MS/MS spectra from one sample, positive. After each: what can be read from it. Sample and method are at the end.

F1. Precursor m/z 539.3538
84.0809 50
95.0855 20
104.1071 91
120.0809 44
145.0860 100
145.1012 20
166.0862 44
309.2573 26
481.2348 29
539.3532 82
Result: Low-mass fragments fit 145.1012 C11H13+, 104.1071 C5H14NO+, 95.0855 C7H11+, 84.0809 C5H10N+. Formula: undetermined. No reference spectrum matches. Retention time: 295 s.

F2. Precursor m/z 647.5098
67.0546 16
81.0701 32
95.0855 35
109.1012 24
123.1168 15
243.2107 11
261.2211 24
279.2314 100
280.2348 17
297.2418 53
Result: Best ion formula, uncertain: C36H71O9+. Another ion of the same compound would help confirm this. Estimated probability 0.80. Retention time: 295 s.
Annotated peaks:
  m/z 67.0546 C5H7+
  m/z 81.0701 C6H9+
  m/z 95.0855 C7H11+
  m/z 109.1012 C8H13+
  m/z 123.1168 C9H15+
  m/z 243.2107 C18H27+
  m/z 261.2211 C18H29O+
  m/z 279.2314 C18H31O2+
  m/z 297.2418 C18H33O3+

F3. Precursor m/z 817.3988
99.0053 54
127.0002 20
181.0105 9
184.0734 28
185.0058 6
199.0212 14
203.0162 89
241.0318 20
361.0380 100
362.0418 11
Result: Likely Betavulgaroside IV, CC1(C)CCC2(C(=O)O)CCC3(C)C(=CCC4C5(C)CCC(OC6OC(C(=O)O)C(O)C(OC(OCC(=O)O)C(O)C(=O)O)C6O)C(C)(C)C5CCC43C)C2C1 or a close isomer (C41H62O15, [M+Na]+). Estimated probability 0.70. Retention time: 296 s.
Possible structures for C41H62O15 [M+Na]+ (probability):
  70% Betavulgaroside IV, CC1(C)CCC2(C(=O)O)CCC3(C)C(=CCC4C5(C)CCC(OC6OC(C(=O)O)C(O)C(OC(OCC(=O)O)C(O)C(=O)O)C6O)C(C)(C)C5CCC43C)C2C1
  30% none of these
Annotated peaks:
  m/z 99.0053 C2H4NaO3+
  m/z 127.0002 C3H4NaO4+
  m/z 181.0105 C6H6NaO5+
  m/z 184.0734 C9H12O4+•
  m/z 185.0058 C5H6NaO6+
  m/z 199.0212 C6H8NaO6+
  m/z 203.0162 C5H8NaO7+
  m/z 241.0318 C8H10NaO7+
  m/z 361.0380 C11H14NaO12+

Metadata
Source: Mus musculus
Instrument: Q Exactive
Study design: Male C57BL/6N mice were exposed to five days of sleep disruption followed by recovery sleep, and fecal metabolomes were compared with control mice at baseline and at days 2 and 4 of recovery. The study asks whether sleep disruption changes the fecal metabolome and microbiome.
Strain: C57BL/6N
Method: C18 UHPLC, Q Exactive, positive mode
Material: feces
Dataset: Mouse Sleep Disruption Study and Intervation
Tags: Sleep Disruption
Accession: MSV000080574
